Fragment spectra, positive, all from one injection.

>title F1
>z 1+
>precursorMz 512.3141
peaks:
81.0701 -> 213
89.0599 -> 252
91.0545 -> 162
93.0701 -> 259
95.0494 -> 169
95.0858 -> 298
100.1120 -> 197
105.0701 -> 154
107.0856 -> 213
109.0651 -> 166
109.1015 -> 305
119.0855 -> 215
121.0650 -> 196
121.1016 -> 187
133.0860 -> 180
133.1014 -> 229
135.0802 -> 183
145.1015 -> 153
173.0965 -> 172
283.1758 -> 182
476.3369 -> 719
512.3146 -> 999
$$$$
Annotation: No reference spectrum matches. Formula: undetermined. Precursor loses HCl to 476.3369. Fragments with one fitting formula: 145.1015 C11H13+, 135.0802 C9H11O+, 133.1014 C10H13+, 133.0860 C6H13O3+, 121.1016 C9H13+, 121.0650 C8H9O+, 119.0855 C9H11+, 109.1015 C8H13+, 109.0651 C7H9O+, 107.0856 C8H11+, 105.0701 C8H9+, 100.1120 C6H14N+, 95.0858 C7H11+, 95.0494 C6H7O+, 93.0701 C7H9+, 91.0545 C7H7+, 89.0599 C4H9O2+, 81.0701 C6H9+. Elutes at 9.8 min.

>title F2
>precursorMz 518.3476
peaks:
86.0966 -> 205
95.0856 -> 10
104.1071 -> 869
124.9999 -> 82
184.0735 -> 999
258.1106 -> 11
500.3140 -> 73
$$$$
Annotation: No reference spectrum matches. Ranked ion formulas (unconfirmed): C30H48NO6+, score 0.72. Assuming C30H48NO6+: assigned ions: 104.1071 C5H14NO+, 86.0966 C5H12N+. Elutes at 9.6 min.

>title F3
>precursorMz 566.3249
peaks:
81.0702 -> 26
86.0966 -> 214 C5H12N+
89.0599 -> 44
91.0543 -> 20
93.0701 -> 27
95.0857 -> 26
104.1071 -> 754 C5H14NO+
105.0703 -> 21
107.0857 -> 30
109.1013 -> 23
119.0856 -> 24
121.1014 -> 24
125.0001 -> 78 C2H6O4P+
133.0860 -> 36
135.0803 -> 19
172.1337 -> 30
184.0736 -> 999 C5H15NO4P+
208.1699 -> 20
516.3676 -> 48
534.3795 -> 184
548.3069 -> 47
566.3230 -> 104 C30H49NO7P+ precursor
$$$$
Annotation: Tentatively the lipid LPC 22:7 (C30H48NO7P, [M+H]+). (p = 0.73). Elutes at 9.8 min.

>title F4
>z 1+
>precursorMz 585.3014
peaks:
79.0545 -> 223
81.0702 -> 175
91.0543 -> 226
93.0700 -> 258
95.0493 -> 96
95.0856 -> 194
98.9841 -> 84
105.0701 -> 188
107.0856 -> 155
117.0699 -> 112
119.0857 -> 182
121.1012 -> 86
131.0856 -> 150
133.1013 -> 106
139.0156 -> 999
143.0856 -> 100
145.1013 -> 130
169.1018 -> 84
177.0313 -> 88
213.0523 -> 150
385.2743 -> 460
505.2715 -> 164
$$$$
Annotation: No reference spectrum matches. Formula: undetermined. Fragments with one fitting formula: 169.1018 C13H13+, 145.1013 C11H13+, 143.0856 C11H11+, 133.1013 C10H13+, 131.0856 C10H11+, 121.1012 C9H13+, 119.0857 C9H11+, 117.0699 C9H9+, 107.0856 C8H11+, 105.0701 C8H9+, 95.0856 C7H11+, 95.0493 C6H7O+, 93.0700 C7H9+, 91.0543 C7H7+, 81.0702 C6H9+, 79.0545 C6H7+. Elutes at 9.9 min.

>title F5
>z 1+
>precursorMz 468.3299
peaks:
81.0700 -> 26
83.0858 -> 25
86.0967 -> 105 C5H12N+
89.0598 -> 71
93.0698 -> 29
95.0859 -> 33
104.1071 -> 999 C5H14NO+
107.0857 -> 41 C8H11+
109.0651 -> 25
109.1013 -> 42 C8H13+
119.0856 -> 31
121.1011 -> 26
125.0000 -> 58
133.0861 -> 69
133.1010 -> 29
145.1014 -> 26
149.0963 -> 26
184.0735 -> 159
239.1491 -> 117 C10H23O6+
365.2668 -> 90 C20H38NaO4+
381.2618 -> 468 C20H38NaO5+
468.3362 -> 319
$$$$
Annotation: Likely formula C24H47NO6 ([M+Na]+, ion C24H47NNaO6+). Another ion of the same compound would help confirm this. (p = 0.78). Elutes at 9.8 min.

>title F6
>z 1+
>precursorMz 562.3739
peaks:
86.0966 -> 44 C5H12N+
104.1071 -> 999 C5H14NO+
132.1021 -> 230 C6H14NO2+
178.1076 -> 59 C7H16NO4+
562.3743 -> 686 C32H52NO7+ precursor
$$$$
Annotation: Tentatively LDGCC 22:6, CCC=CCC=CCC=CCC=CCC=CCC=CCCC(=O)OCC(O)COC(OCC[N+](C)(C)C)C(=O)[O-] or a related isomer (C32H51NO7, [M+H]+). Class: Glycerolipids. (p = 0.66). Elutes at 9.7 min.
Possible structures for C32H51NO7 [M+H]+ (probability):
  66% LDGCC 22:6, CCC=CCC=CCC=CCC=CCC=CCC=CCCC(=O)OCC(O)COC(OCC[N+](C)(C)C)C(=O)[O-]
  3% CCC=CCC=CCC=CCC=CCC=CCC=CCCC(=O)OC(CO)COC(OCC[N+](C)(C)C)C(=O)[O-] (in silico)
  31% other

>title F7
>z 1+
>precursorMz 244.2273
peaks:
81.0701 -> 123 C6H9+
83.0855 -> 203 C6H11+
85.1009 -> 104 C6H13+
91.8920 -> 104
95.0856 -> 476 C7H11+
97.1011 -> 178 C7H13+
107.0855 -> 134 C8H11+
109.1015 -> 325 C8H13+
121.1012 -> 190 C9H13+
163.1480 -> 152 C12H19+
180.1743 -> 235 C12H22N+
183.1739 -> 103 C12H23O+
187.0991 -> 146
191.1783 -> 167
208.1696 -> 122
212.0814 -> 138
212.1645 -> 127
226.1805 -> 999
226.2160 -> 225 C14H28NO+
227.2007 -> 962 C14H27O2+
229.1468 -> 112
244.2264 -> 613 C14H30NO2+ precursor
$$$$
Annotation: Ion formula C14H30NO2+; adduct and structure open. Class: Organonitrogen compounds. (p = 1.00). Elutes at 9.7 min.

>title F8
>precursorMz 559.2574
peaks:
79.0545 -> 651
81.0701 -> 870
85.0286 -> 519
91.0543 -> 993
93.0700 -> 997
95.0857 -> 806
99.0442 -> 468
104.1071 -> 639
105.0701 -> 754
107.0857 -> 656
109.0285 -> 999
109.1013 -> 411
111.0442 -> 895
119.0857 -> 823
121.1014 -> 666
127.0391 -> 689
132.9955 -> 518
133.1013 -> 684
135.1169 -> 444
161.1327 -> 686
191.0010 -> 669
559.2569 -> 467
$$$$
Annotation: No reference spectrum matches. Formula: undetermined. Fragments with one fitting formula: 161.1327 C12H17+, 135.1169 C10H15+, 133.1013 C10H13+, 127.0391 C6H7O3+, 121.1014 C9H13+, 119.0857 C9H11+, 111.0442 C6H7O2+, 109.1013 C8H13+, 109.0285 C6H5O2+, 107.0857 C8H11+, 105.0701 C8H9+, 104.1071 C5H14NO+, 99.0442 C5H7O2+, 95.0857 C7H11+, 93.0700 C7H9+, 91.0543 C7H7+, 85.0286 C4H5O2+, 81.0701 C6H9+, 79.0545 C6H7+. Elutes at 9.7 min.

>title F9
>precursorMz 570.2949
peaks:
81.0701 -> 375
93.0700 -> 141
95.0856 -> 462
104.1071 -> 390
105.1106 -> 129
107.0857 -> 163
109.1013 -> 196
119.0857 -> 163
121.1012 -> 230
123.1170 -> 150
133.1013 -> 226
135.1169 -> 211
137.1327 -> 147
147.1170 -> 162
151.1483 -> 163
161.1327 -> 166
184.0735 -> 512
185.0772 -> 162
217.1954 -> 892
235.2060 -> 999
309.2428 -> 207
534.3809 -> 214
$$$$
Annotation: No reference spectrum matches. Ranked ion formulas (unconfirmed): C28H45ClN3O7+, score 0.12. Fragments with one fitting formula: 161.1327 C12H17+, 151.1483 C11H19+, 147.1170 C11H15+, 137.1327 C10H17+, 135.1169 C10H15+, 133.1013 C10H13+, 123.1170 C9H15+, 121.1012 C9H13+, 119.0857 C9H11+, 109.1013 C8H13+, 107.0857 C8H11+, 104.1071 C5H14NO+, 95.0856 C7H11+, 93.0700 C7H9+, 81.0701 C6H9+. Elutes at 9.9 min.

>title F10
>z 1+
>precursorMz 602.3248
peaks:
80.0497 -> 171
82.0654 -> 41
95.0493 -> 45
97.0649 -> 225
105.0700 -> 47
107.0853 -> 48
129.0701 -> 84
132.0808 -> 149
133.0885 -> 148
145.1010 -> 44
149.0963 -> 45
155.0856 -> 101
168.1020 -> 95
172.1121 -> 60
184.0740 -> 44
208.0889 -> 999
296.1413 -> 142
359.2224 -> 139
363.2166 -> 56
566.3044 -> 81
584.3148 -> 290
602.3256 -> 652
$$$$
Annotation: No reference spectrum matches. Ranked ion formulas (unconfirmed): C33H49NO7P+, score 0.86. Assuming C33H49NO7P+: fragments: 584.3148 C33H47NO6P+, 566.3044 C33H45NO5P+, 359.2224 C22H31O4+, 296.1413 C15H23NO3P+, 184.0740 C5H15NO4P+, 172.1121 C12H14N+, 168.1020 C9H14NO2+, 155.0856 C12H11+, 149.0963 C10H13O+, 145.1010 C11H13+, 132.0808 C9H10N+, 129.0701 C10H9+, 107.0853 C8H11+, 105.0700 C8H9+, 97.0649 C6H9O+, 95.0493 C6H7O+, 82.0654 C5H8N+, 80.0497 C5H6N+. Precursor loses H2O to 584.3148. Elutes at 9.6 min.

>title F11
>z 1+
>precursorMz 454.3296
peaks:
86.0966 -> 88 C5H12N+
89.0599 -> 15
104.1071 -> 999 C5H14NO+
125.0000 -> 54 C2H6O4P+
133.0860 -> 14
184.0736 -> 129 C5H15NO4P+
239.1492 -> 18
454.3298 -> 193 C22H49NO6P+ precursor
$$$$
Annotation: Probably LPC O-14:0, C22H48NO6P, as [M+H]+. (p = 0.80). Elutes at 9.6 min.

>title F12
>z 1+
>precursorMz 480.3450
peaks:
81.0703 -> 24
83.0493 -> 17
86.0966 -> 100 C5H12N+
93.0701 -> 27
95.0857 -> 38
104.1071 -> 999 C5H14NO+
107.0857 -> 21
109.0650 -> 20
109.1013 -> 24
119.0854 -> 22
121.1015 -> 22
124.9999 -> 55 C2H6O4P+
133.1013 -> 19
135.0803 -> 17
145.1020 -> 17
147.1172 -> 23
149.0961 -> 23
184.0736 -> 132 C5H15NO4P+
351.0399 -> 23
407.1027 -> 67
463.1656 -> 21
480.3457 -> 190 C24H51NO6P+ precursor
$$$$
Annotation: Probably LPC O-16:1, C24H50NO6P, as [M+H]+. (p = 0.77). Elutes at 9.8 min.

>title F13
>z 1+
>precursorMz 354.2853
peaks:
81.0702 -> 81 C6H9+
87.0442 -> 102 C4H7O2+
93.0701 -> 79 C7H9+
95.0857 -> 130 C7H11+
103.0755 -> 999 C5H11O2+
105.0701 -> 92 C8H9+
107.0858 -> 93 C8H11+
109.1015 -> 82 C8H13+
119.0858 -> 84 C9H11+
121.1013 -> 81 C9H13+
131.0857 -> 78 C10H11+
133.1014 -> 93 C10H13+
145.1011 -> 80 C11H13+
147.1171 -> 119 C11H15+
159.1172 -> 76 C12H15+
261.1855 -> 179
277.2165 -> 129
291.2321 -> 120
301.2166 -> 90
319.2264 -> 262
336.1971 -> 105
337.2375 -> 413
$$$$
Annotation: Ion formula probably C17H40NO6+. The call may need more than this one scan. (p = 0.58). Elutes at 9.8 min.
Possible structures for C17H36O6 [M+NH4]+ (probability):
  26% CCCCOCCOCCOCOCCOCCOCCCC
  7% CC(C)COCCOCCOCOCCOCCOCC(C)C
  67% other

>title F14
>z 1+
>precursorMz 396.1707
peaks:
83.0858 -> 110 C6H11+
107.0857 -> 109 C8H11+
119.0858 -> 110 C9H11+
145.1014 -> 112 C11H13+
147.0806 -> 135 C10H11O+
159.1170 -> 160 C12H15+
165.0913 -> 111 C10H13O2+
169.1014 -> 100 C13H13+
187.1119 -> 242 C13H15O+
193.0862 -> 212 C11H13O3+
205.1225 -> 303 C13H17O2+
231.1383 -> 88
233.1175 -> 571
243.1747 -> 261 C17H23O+
251.1281 -> 539
261.1854 -> 260 C17H25O2+
271.1696 -> 343
289.1801 -> 833
307.1906 -> 183
325.1568 -> 999
343.1673 -> 676
379.1426 -> 136
$$$$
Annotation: Ion formula probably C18H32Cl2NO4+. (p = 0.80). Elutes at 9.8 min.

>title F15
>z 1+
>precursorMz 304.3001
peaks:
91.0543 -> 528 C7H7+
212.2373 -> 297 C14H30N+
304.3000 -> 999 C21H38N+ precursor
$$$$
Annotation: [M]+ of C21H38N: Benzododecinium, CCCCCCCCCCCC[N+](C)(C)Cc1ccccc1, or an isomer much like it. Class: Benzene and substituted derivatives. (p = 0.97). Elutes at 9.7 min.
Possible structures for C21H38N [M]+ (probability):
  97% Benzododecinium, CCCCCCCCCCCC[N+](C)(C)Cc1ccccc1
  3% other

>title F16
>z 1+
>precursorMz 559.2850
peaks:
79.0545 -> 184 C6H7+
81.0701 -> 139 C6H9+
91.0543 -> 200 C7H7+
93.0700 -> 193 C7H9+
95.0857 -> 136 C7H11+
98.9842 -> 66 H4O4P+
105.0700 -> 136 C8H9+
107.0856 -> 113 C8H11+
117.0700 -> 122 C9H9+
119.0857 -> 130 C9H11+
121.0685 -> 57 C5H13OS+
121.1013 -> 76 C9H13+
129.0548 -> 80 C6H9O3+
131.0857 -> 154 C10H11+
133.1013 -> 90 C10H13+
139.0156 -> 999 C3H8O4P+
145.1014 -> 101 C11H13+
157.1014 -> 58 C12H13+
159.1170 -> 67 C12H15+
195.0418 -> 171 C6H12O5P+
213.0524 -> 151 C6H14O6P+
359.2585 -> 317 C23H35O3+
$$$$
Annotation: Ion formula probably C28H48O7PS+. (p = 0.85). Elutes at 9.6 min.

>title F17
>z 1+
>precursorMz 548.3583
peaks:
79.0546 -> 11
81.0701 -> 13
86.0967 -> 42 C5H12N+
91.0545 -> 10
93.0699 -> 18
95.0491 -> 13
95.0857 -> 17
99.0444 -> 12
104.1071 -> 999 C5H14NO+
105.0699 -> 15
107.0855 -> 15
119.0857 -> 13
131.0857 -> 12
132.1021 -> 192 C6H14NO2+
133.1011 -> 14
135.0803 -> 16
145.1016 -> 11
149.0965 -> 11
548.3589 -> 505 C31H50NO7+ precursor
$$$$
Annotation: Ion formula probably C31H50NO7+. Another ion of the same compound would help confirm this. (p = 0.71). Elutes at 9.6 min.

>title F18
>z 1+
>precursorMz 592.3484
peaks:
79.0544 -> 28
81.0701 -> 39
91.0543 -> 44 C7H7+
93.0700 -> 42 C7H9+
98.0603 -> 65 C5H8NO+
102.0551 -> 69 C4H8NO2+
104.1072 -> 61 C5H14NO+
105.0700 -> 32
107.0860 -> 30
116.0708 -> 211 C5H10NO2+
119.0858 -> 30
130.0501 -> 593 C5H8NO3+
131.0858 -> 31
134.0813 -> 625 C5H12NO3+
144.0657 -> 999 C6H10NO3+
145.1016 -> 26
162.0764 -> 61 C6H12NO4+
190.0712 -> 787 C7H12NO5+
282.1187 -> 66 C10H20NO8+
533.2537 -> 31
574.3367 -> 34
592.3489 -> 457 C32H50NO9+ precursor
$$$$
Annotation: Ion formula probably C32H50NO9+. A better scan would help confirm this. (p = 0.74). Elutes at 9.8 min.

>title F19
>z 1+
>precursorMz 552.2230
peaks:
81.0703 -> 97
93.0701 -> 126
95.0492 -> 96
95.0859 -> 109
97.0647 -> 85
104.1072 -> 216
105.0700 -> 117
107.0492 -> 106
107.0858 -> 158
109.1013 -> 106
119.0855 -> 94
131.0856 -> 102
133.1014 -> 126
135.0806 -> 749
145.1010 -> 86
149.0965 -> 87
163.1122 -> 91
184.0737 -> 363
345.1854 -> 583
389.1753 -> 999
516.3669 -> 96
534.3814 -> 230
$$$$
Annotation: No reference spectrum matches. Ranked ion formulas (unconfirmed): C30H34NO9+, score 0.72. Assuming C30H34NO9+: main product ions: 389.1753 C25H25O4+, 345.1854 C24H25O2+, 163.1122 C11H15O+, 149.0965 C10H13O+, 145.1010 C11H13+, 135.0806 C9H11O+, 133.1014 C10H13+, 131.0856 C10H11+, 119.0855 C9H11+, 109.1013 C8H13+, 107.0858 C8H11+, 107.0492 C7H7O+, 105.0700 C8H9+, 104.1072 C5H14NO+, 97.0647 C6H9O+, 95.0859 C7H11+, 95.0492 C6H7O+, 93.0701 C7H9+, 81.0703 C6H9+. Elutes at 9.7 min.

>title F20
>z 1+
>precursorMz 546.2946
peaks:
79.0545 -> 20
81.0701 -> 100 C6H9+
83.0858 -> 43 C6H11+
85.1014 -> 74 C6H13+
86.0967 -> 21
91.0544 -> 22
95.0856 -> 168 C7H11+
97.1013 -> 58 C7H13+
104.1071 -> 84
109.1013 -> 107 C8H13+
111.1170 -> 51 C8H15+
123.1169 -> 66 C9H15+
137.1327 -> 37
184.0736 -> 108 C9H12O4+•
191.0013 -> 21
193.1949 -> 20
211.2059 -> 230 C14H27O+
229.2164 -> 66 C14H29O2+
236.1495 -> 22
285.2428 -> 999 C17H33O3+
303.2535 -> 97 C17H35O4+
511.2570 -> 39
$$$$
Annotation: Tentatively the lipid SQMG 14:0 (C23H44O11S, [M+NH4]+). (p = 0.66). Elutes at 9.9 min.

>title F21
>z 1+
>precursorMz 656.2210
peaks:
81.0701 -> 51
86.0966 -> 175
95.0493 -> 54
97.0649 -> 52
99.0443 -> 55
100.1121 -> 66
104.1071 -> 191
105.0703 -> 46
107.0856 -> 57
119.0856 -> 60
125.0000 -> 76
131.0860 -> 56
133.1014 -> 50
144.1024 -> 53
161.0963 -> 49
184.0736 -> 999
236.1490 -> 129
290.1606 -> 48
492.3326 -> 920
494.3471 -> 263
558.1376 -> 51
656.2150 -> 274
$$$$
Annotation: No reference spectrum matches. Formula: undetermined. Fragments with one fitting formula: 144.1024 C7H14NO2+, 131.0860 C10H11+, 119.0856 C9H11+, 107.0856 C8H11+, 104.1071 C5H14NO+, 100.1121 C6H14N+, 99.0443 C5H7O2+, 97.0649 C6H9O+, 95.0493 C6H7O+, 86.0966 C5H12N+, 81.0701 C6H9+. Elutes at 9.6 min.

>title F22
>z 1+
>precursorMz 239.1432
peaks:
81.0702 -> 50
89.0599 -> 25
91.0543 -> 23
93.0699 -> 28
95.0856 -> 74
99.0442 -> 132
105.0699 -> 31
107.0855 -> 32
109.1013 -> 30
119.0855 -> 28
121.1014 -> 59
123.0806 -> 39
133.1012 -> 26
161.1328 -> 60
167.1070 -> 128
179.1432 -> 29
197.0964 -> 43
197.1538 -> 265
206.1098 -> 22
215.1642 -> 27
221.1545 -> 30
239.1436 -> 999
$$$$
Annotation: Ion formula C17H19O+; adduct and structure open. A better scan would help confirm this. Elutes at 9.8 min.

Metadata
Source given for the study: Ocean Environmental Samples
MS platform: Q Exactive
Run details: method: Q Exactive
Study: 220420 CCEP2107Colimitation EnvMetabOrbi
Keywords: Ocean
